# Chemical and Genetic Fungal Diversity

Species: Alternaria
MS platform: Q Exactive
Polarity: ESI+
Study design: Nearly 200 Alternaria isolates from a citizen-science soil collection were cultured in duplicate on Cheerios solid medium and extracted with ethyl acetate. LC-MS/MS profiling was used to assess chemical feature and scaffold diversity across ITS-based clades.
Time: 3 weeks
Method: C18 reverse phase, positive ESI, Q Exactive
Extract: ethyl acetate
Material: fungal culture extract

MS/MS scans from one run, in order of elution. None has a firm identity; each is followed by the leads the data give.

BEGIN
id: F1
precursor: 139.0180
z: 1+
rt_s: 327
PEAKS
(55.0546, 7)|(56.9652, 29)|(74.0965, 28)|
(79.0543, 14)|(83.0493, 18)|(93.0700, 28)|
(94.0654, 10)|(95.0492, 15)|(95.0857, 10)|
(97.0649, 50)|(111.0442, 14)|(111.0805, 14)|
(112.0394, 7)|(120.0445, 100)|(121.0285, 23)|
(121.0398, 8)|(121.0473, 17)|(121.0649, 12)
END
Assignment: Probably not a sample metabolite as such: calcium adduct ion, CaC4H7N2O+. A better scan would help confirm this.

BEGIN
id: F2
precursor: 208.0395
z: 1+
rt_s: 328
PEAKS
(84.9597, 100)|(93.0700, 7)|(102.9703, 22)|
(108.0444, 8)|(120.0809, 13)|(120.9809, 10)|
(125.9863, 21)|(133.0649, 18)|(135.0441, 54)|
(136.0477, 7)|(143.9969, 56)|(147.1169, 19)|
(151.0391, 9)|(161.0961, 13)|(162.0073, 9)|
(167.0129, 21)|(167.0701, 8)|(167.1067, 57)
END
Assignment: Probably not a sample metabolite as such: calcium adduct ion, CaC7H10N3O2+. A better scan would help confirm this.

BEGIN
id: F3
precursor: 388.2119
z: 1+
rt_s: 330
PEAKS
(95.0856, 13) = C7H11+|(138.0550, 13) = C7H8NO2+|(144.0658, 20) = C6H10NO3+|
(152.0708, 19) = C8H10NO2+|(163.0391, 100) = C9H7O3+|(173.1327, 33) = C13H17+|
(180.0658, 26) = C9H10NO3+|(181.0497, 96) = C9H9O4+|(189.1638, 14) = C14H21+ (C8H9NO5 lost)|
(191.1797, 23) = C14H23+ (C8H7NO5 lost)|(199.1484, 42) = C15H19+ (C7H11NO5 lost)|(298.1808, 22) = C19H24NO2+ (C3H6O3 lost)|
(324.1959, 19) = C21H26NO2+ (CH2O2 + H2O lost)|(342.2063, 66) = C21H28NO3+ (CH2O2 lost)|(353.2113, 29)|
(370.2016, 18) = C22H28NO4+ (H2O lost)|(371.2220, 81)|(388.2115, 40) = precursor
END
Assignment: C22H30NO5+; most likely C22H29NO5 as [M+H]+. No structure assigned.

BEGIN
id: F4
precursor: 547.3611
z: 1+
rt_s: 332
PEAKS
(225.1098, 63) = C10H18NaO4+|(226.1133, 3)|(489.3189, 6) = C27H46NaO6+ (C3H6O lost)|
(529.3505, 7) = C30H50NaO6+ (H2O lost)|(547.3613, 100) = precursor
END
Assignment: C30H52NaO7+; most likely C30H52O7 as [M+Na]+. No structure assigned.

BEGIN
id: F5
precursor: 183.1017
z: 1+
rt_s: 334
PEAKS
(55.0546, 3) = C4H7+ (C6H8O3 lost)|(93.0700, 3) = C7H9+ (C3H6O3 lost)|(95.0856, 3) = C7H11+ (C3H4O3 lost)|
(97.0649, 3) = C6H9O+ (C4H6O2 lost)|(105.0336, 6) = C7H5O+ (C3H10O2 lost)|(111.0441, 10) = C6H7O2+ (C4H8O lost)|
(113.9638, 4)|(119.0857, 3) = C9H11+ (CH2O2 + H2O lost)|(123.0441, 12) = C7H7O2+ (C3H8O lost)|
(123.0804, 4) = C8H11O+ (C2H4O2 lost)|(125.0598, 12) = C7H9O2+ (C3H6O lost)|(137.0962, 3) = C9H13O+ (CH2O2 lost)|
(139.0755, 14) = C8H11O2+ (C2H4O lost)|(142.0499, 4)|(165.0911, 10) = C10H13O2+ (H2O lost)|
(166.0852, 3)|(167.0704, 9) = C9H11O3+ (CH4 lost)|(183.1017, 100) = precursor
END
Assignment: C10H15O3+; most likely C10H14O3 as [M+H]+. No structure assigned.

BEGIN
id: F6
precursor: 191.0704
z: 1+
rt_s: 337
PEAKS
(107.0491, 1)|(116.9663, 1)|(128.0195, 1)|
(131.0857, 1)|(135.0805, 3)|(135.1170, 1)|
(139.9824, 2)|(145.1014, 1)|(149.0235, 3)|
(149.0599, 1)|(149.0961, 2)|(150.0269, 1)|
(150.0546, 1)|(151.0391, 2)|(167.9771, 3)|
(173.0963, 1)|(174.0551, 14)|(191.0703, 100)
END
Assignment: Probably not a sample metabolite as such: calcium adduct ion, CaC5H15N2O3+.

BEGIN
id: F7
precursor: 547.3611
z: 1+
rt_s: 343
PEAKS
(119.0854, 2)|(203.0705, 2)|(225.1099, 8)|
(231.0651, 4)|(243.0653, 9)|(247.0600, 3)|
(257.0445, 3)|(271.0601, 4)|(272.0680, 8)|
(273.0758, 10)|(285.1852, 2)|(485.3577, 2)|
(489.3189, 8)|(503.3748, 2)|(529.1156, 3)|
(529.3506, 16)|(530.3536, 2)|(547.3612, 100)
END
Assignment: C30H52NaO7+; most likely C30H52O7 as [M+Na]+. No structure assigned.

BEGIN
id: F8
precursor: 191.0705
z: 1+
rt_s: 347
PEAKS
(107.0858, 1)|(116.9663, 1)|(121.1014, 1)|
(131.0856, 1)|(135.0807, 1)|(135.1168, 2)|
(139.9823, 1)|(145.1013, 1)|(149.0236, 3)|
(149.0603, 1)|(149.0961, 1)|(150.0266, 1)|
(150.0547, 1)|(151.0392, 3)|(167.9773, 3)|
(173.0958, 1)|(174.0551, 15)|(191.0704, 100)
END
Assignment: Probably not a sample metabolite as such: calcium adduct ion, CaC5H15N2O3+.
